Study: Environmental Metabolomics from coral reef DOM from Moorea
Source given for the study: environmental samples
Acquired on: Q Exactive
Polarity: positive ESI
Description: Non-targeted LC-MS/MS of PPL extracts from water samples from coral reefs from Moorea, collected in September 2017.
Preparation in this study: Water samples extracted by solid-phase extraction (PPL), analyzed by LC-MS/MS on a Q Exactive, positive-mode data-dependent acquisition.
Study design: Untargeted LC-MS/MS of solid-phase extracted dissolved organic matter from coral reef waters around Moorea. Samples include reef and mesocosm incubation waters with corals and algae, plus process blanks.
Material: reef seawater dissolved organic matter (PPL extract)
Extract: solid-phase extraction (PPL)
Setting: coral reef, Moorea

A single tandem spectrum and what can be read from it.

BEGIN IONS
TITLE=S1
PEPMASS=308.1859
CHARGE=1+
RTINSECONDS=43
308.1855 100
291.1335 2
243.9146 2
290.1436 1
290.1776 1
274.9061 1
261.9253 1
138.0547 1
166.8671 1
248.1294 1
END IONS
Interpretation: Ion formula probably C17H26NO4+.
